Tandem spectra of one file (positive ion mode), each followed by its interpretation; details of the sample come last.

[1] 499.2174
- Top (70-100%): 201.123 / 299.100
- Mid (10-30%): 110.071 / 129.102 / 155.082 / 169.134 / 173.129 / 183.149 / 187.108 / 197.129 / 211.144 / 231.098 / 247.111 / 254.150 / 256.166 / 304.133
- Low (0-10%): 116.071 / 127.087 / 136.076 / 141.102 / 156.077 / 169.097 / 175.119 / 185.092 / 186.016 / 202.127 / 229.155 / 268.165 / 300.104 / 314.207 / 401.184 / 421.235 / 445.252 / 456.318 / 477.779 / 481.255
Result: Fragments with one fitting formula: 173.129 C8H17N2O2+, 169.134 C9H17N2O+, 169.097 C8H13N2O2+, 156.077 C6H10N3O2+, 155.082 C7H11N2O2+, 141.102 C7H13N2O+, 136.076 C8H10NO+, 127.087 C6H11N2O+, 116.071 C5H10NO2+, 110.071 C5H8N3+. Retention 2.0 min.

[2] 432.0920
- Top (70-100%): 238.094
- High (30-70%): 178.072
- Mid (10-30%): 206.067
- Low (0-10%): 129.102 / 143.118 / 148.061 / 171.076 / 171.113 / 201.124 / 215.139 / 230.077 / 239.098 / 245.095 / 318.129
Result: Best ion formula, uncertain: C14H19N5O9P+. (p = 0.64). Retention 0.7 min.
Structure candidates for C14H18N5O9P [M+H]+, most likely first: COC(=O)C(C)Nc1nc2c(ncn2C2OC3COP(=O)(O)OC3C2O)c(=O)[nH]1 (in silico): 12%; none of these: 88%
Annotated peaks: 178.072: C7H8N5O+; 206.067: C8H8N5O2+; 230.077: C8H12N3O5+; 238.094: C9H12N5O3+ (loss of C5H7O6P)

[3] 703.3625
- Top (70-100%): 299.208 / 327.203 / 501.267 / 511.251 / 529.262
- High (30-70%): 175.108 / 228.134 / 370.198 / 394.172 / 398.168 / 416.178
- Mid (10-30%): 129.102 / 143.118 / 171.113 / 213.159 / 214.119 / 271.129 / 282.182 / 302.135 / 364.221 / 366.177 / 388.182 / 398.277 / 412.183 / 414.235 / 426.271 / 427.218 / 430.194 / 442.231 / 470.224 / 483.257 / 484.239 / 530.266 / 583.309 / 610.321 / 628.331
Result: Best ion formula, uncertain: C29H51N8O12+. (p = 0.64). Retention 2.5 min.
Annotated peaks: 143.118: C7H15N2O+; 171.113: C8H15N2O2+; 175.108: C7H15N2O3+; 213.159: C11H21N2O2+; 214.119: C9H16N3O3+; 228.134: C10H18N3O3+; 271.129: C12H19N2O5+; 282.182: C14H24N3O3+; 299.208: C14H27N4O3+; 302.135: C12H20N3O6+; 442.231: C19H32N5O7+; 529.262: C22H37N6O9+ (loss of C7H14N2O3); 583.309: C26H43N6O9+ (loss of C3H8N2O3); 610.321: C27H44N7O9+ (loss of C2H7NO3); 628.331: C27H46N7O10+ (loss of C2H5NO2)

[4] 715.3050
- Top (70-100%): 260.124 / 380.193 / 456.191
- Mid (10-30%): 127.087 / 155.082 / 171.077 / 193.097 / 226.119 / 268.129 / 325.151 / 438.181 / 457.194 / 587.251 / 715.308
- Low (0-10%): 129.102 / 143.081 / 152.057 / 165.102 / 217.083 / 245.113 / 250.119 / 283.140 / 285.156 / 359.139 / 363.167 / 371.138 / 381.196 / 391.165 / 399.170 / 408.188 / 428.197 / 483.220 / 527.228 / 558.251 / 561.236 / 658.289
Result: Ion C29H47N8O11S+, likely [M+H]+ of C29H46N8O11S; structure open. (p = 0.85). Retention 1.7 min.
Annotated peaks: 127.087: C6H11N2O+; 143.081: C6H11N2O2+; 152.057: C5H6N5O+; 155.082: C7H11N2O2+; 165.102: C9H13N2O+; 171.077: C7H11N2O3+; 226.119: C10H16N3O3+; 250.119: C12H16N3O3+; 260.124: C10H18N3O5+; 268.129: C12H18N3O4+; 283.140: C12H19N4O4+; 285.156: C12H21N4O4+; 658.289: C27H44N7O10S+ (loss of C2H3NO); 715.308: C29H47N8O11S+ (precursor)

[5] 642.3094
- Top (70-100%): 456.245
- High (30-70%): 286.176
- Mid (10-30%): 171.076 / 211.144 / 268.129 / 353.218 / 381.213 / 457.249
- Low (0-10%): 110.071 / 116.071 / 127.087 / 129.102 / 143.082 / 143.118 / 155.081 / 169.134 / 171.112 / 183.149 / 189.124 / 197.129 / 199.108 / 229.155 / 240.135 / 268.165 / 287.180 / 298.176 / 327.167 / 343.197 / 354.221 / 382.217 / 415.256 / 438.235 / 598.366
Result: Fragments with one fitting formula: 171.076 C7H11N2O3+, 155.081 C7H11N2O2+. Retention 1.9 min.

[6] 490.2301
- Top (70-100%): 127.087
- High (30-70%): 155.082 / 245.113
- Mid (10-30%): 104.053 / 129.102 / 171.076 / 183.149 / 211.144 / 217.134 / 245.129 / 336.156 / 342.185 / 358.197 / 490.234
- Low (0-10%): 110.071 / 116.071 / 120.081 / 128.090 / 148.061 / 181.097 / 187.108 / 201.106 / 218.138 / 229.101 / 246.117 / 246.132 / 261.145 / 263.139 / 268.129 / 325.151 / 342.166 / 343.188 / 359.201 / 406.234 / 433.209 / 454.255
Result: Ion C23H32N5O7+, likely [M+H]+ of C23H31N5O7; structure open. This scan alone may not settle the call. (p = 0.84). Retention 2.1 min.
Annotated peaks: 110.071: C5H8N3+; 116.071: C5H10NO2+; 120.081: C8H10N+; 127.087: C6H11N2O+; 148.061: C5H10NO4+; 155.082: C7H11N2O2+; 171.076: C7H11N2O3+; 181.097: C9H13N2O2+; 183.149: C10H19N2O+; 187.108: C8H15N2O3+; 211.144: C11H19N2O2+; 217.134: C13H17N2O+; 229.101: C18H13+; 245.113: C10H17N2O5+; 245.129: C14H17N2O2+; 261.145: C11H21N2O5+; 263.139: C14H19N2O3+; 268.129: C12H18N3O4+; 325.151: C14H21N4O5+ (loss of C9H11NO2); 336.156: C16H22N3O5+ (loss of C7H10N2O2); 342.166: C15H24N3O6+ (loss of C8H8N2O); 342.185: C22H22N4+•; 358.197: C16H28N3O6+ (loss of C7H4N2O); 406.234: C21H32N3O5+ (loss of C2N2O2); 433.209: C21H29N4O6+ (loss of C2H3NO); 490.234: C23H32N5O7+ (precursor)

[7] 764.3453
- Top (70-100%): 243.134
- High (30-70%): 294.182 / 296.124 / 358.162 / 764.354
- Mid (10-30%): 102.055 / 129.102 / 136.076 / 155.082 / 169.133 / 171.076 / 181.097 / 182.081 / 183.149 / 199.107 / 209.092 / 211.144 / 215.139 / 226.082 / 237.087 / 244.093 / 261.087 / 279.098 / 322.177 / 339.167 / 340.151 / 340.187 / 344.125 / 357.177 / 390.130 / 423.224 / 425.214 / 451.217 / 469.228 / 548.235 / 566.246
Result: Fragments with one fitting formula: 171.076 C7H11N2O3+, 155.082 C7H11N2O2+, 136.076 C8H10NO+, 102.055 C4H8NO2+. Possible markers: 136.076 (tyrosine immonium). Retention 2.3 min.

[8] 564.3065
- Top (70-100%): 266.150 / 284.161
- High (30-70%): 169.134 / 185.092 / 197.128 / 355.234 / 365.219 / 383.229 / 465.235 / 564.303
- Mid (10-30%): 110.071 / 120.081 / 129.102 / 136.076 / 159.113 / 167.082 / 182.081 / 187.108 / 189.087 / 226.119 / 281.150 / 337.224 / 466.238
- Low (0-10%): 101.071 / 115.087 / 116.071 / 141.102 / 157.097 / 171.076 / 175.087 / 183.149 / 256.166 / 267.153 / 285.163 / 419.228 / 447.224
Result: Fragments with one fitting formula: 171.076 C7H11N2O3+, 169.134 C9H17N2O+, 167.082 C8H11N2O2+, 159.113 C7H15N2O2+, 157.097 C7H13N2O2+, 141.102 C7H13N2O+, 136.076 C8H10NO+, 120.081 C8H10N+, 116.071 C5H10NO2+, 115.087 C5H11N2O+, 110.071 C5H8N3+, 101.071 C4H9N2O+. Retention 2.3 min.

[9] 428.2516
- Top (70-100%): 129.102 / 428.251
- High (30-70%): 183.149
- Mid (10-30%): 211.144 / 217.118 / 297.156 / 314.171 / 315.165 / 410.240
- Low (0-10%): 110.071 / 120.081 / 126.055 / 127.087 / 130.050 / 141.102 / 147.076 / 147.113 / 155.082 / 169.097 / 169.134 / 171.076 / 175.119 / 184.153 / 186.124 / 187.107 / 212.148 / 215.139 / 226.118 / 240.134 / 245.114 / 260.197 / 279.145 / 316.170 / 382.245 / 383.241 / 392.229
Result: Ion C19H34N5O6+, likely [M+H]+ of C19H33N5O6; structure open. (p = 0.85). Retention 1.3 min.
Annotated peaks: 127.087: C6H11N2O+; 147.076: C5H11N2O3+; 155.082: C7H11N2O2+; 183.149: C10H19N2O+; 186.124: C8H16N3O2+; 211.144: C11H19N2O2+; 215.139: C10H19N2O3+; 217.118: C9H17N2O4+; 240.134: C11H18N3O3+ (loss of C8H16N2O3); 245.114: C10H17N2O5+ (loss of C9H17N3O); 260.197: C12H26N3O3+ (loss of C7H8N2O3); 297.156: C13H21N4O4+ (loss of C6H13NO2); 314.171: C14H24N3O5+ (loss of C5H10N2O); 410.240: C19H32N5O5+ (loss of H2O); 428.251: C19H34N5O6+ (precursor)

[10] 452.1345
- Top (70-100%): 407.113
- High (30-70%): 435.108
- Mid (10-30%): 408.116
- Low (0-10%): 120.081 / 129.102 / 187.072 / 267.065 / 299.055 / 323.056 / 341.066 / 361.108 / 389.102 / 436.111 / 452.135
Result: Mass differences fit NH3 to 435.108, CH3NO to 407.113. Tentative formulas, best first: C16H26N3O10S+ (score 0.53, explains 85%). If right, neutral C16H25N3O10S, [M+H]+. If C16H26N3O10S+: peaks explained: 435.108 C16H23N2O10S+, 407.113 C15H23N2O9S+, 389.102 C15H21N2O8S+, 341.066 C10H17N2O9S+, 323.056 C10H15N2O8S+, 187.072 C7H11N2O4+. Retention 2.4 min.

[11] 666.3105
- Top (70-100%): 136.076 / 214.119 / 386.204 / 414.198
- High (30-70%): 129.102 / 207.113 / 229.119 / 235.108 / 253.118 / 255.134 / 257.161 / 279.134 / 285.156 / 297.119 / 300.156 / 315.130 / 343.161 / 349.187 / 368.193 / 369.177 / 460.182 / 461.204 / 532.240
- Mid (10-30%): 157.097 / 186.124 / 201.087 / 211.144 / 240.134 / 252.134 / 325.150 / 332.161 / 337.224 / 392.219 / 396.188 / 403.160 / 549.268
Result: Best ion formula, uncertain: C29H44N7O11+. This ion alone may not settle the call. (p = 0.54). Retention 2.1 min.
Annotated peaks: 136.076: C8H10NO+; 157.097: C7H13N2O2+; 186.124: C8H16N3O2+; 201.087: C8H13N2O4+; 207.113: C11H15N2O2+; 211.144: C11H19N2O2+; 214.119: C9H16N3O3+; 229.119: C10H17N2O4+; 235.108: C12H15N2O3+; 240.134: C11H18N3O3+; 252.134: C12H18N3O3+; 253.118: C12H17N2O4+; 255.134: C12H19N2O4+; 257.161: C11H21N4O3+; 279.134: C14H19N2O4+; 315.130: C12H19N4O6+; 332.161: C17H22N3O4+; 532.240: C25H34N5O8+ (loss of C4H10N2O3); 549.268: C25H37N6O8+ (loss of C4H7NO3)

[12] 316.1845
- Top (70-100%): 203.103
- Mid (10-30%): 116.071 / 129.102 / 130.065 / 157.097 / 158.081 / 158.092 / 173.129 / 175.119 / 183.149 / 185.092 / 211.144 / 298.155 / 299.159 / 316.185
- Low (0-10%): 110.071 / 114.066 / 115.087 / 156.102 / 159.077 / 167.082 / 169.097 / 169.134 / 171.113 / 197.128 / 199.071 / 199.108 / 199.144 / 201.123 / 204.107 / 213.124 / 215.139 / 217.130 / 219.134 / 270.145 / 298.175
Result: Mass differences fit NH3 to 299.159. Fragments with one fitting formula: 173.129 C8H17N2O2+, 130.065 C9H8N+, 116.071 C5H10NO2+, 114.066 C4H8N3O+. Retention 0.7 min.

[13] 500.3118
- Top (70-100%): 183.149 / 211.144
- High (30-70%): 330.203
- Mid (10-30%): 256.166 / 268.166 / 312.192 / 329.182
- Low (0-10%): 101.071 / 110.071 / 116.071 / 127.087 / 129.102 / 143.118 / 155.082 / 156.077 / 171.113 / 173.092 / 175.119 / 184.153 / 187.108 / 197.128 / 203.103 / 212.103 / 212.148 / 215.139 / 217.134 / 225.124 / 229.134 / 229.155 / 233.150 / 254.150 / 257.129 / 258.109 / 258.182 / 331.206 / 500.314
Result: Fragments with one fitting formula: 155.082 C7H11N2O2+, 143.118 C7H15N2O+, 110.071 C5H8N3+. Tentative formulas, best first: C28H42N3O5+ (score 0.31, explains 85%). Retention 1.9 min.

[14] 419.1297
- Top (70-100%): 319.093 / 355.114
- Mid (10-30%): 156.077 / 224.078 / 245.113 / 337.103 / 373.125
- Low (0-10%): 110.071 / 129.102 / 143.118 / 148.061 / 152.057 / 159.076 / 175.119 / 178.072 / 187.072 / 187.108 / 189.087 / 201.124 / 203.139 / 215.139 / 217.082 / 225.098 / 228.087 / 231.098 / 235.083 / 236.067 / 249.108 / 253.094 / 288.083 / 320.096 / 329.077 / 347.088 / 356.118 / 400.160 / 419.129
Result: Ion C16H23N2O11+, likely [M+H]+ of C16H22N2O11; structure open. (p = 0.74). Retention 0.7 min.
Annotated peaks: 217.082: C8H13N2O5+; 228.087: C10H14NO5+ (loss of C6H9NO6); 245.113: C10H17N2O5+ (loss of C6H6O6); 319.093: C15H15N2O6+ (loss of CH8O5); 337.103: C15H17N2O7+ (loss of CH6O4); 347.088: C16H15N2O7+ (loss of H8O4); 355.114: C15H19N2O8+ (loss of CH2O2 + H2O); 373.125: C15H21N2O9+ (loss of CH2O2); 419.129: C16H23N2O11+ (precursor)

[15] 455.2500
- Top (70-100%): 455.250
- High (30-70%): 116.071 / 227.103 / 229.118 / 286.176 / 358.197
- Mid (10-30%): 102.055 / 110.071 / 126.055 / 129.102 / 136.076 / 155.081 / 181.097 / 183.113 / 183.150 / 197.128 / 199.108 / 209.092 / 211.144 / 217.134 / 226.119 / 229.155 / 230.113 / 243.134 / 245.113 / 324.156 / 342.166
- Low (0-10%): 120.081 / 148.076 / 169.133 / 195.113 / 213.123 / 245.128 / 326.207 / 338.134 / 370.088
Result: Ion C21H35N4O7+, likely [M+H]+ of C21H34N4O7; structure open. This scan alone may not settle the call. (p = 0.89). Retention 2.2 min.
Annotated peaks: 102.055: C4H8NO2+; 110.071: C5H8N3+; 116.071: C5H10NO2+; 120.081: C8H10N+; 126.055: C6H8NO2+; 136.076: C8H10NO+; 148.076: C9H10NO+; 155.081: C7H11N2O2+; 169.133: C9H17N2O+; 181.097: C9H13N2O2+; 183.113: C9H15N2O2+; 183.150: C10H19N2O+; 195.113: C10H15N2O2+; 197.128: C10H17N2O2+; 199.108: C9H15N2O3+; 209.092: C10H13N2O3+; 211.144: C11H19N2O2+; 213.123: C10H17N2O3+; 217.134: C13H17N2O+; 226.119: C10H16N3O3+; 227.103: C10H15N2O4+; 229.118: C10H17N2O4+; 229.155: C11H21N2O3+; 230.113: C9H16N3O4+; 243.134: C11H19N2O4+; 245.113: C10H17N2O5+; 245.128: C14H17N2O2+; 286.176: C13H24N3O4+ (loss of C8H11NO3); 324.156: C15H22N3O5+ (loss of C6H13NO2); 326.207: C16H28N3O4+ (loss of C5H7NO3); 338.134: C15H20N3O6+ (loss of C6H15NO); 342.166: C15H24N3O6+ (loss of C6H11NO); 358.197: C16H28N3O6+ (loss of C5H7NO); 455.250: C21H35N4O7+ (precursor)

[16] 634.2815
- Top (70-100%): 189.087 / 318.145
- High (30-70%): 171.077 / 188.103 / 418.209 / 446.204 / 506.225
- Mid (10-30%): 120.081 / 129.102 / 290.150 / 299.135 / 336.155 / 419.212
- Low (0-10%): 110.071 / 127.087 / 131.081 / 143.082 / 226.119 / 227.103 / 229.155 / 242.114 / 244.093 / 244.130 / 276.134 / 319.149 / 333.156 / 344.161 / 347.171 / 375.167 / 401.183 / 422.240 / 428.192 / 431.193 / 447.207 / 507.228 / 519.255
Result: Ion C28H40N7O10+, likely [M+H]+ of C28H39N7O10; structure open. This scan alone may not settle the call. (p = 0.78). Retention 1.8 min.
Annotated peaks: 120.081: C8H10N+; 143.082: C6H11N2O2+; 171.077: C7H11N2O3+; 188.103: C7H14N3O3+; 189.087: C7H13N2O4+; 226.119: C10H16N3O3+; 229.155: C11H21N2O3+; 242.114: C10H16N3O4+; 244.093: C9H14N3O5+; 244.130: C10H18N3O4+; 276.134: C14H18N3O3+; 290.150: C15H20N3O3+; 299.135: C12H19N4O5+; 318.145: C16H20N3O4+; 336.155: C16H22N3O5+; 401.183: C20H25N4O5+; 506.225: C23H32N5O8+ (loss of C5H8N2O2)

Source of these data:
Organism: Pseudomonas sp. OV184
Acquired on: Q Exactive
Preparation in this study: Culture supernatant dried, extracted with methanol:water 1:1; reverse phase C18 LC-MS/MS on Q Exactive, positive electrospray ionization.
Material: culture supernatant
Strain: Pseudomonas sp. OV184
Method: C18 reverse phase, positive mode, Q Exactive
Medium: R2A
Extract: methanol-water (1:1)
Study: Populus trees 153 microbial isolates
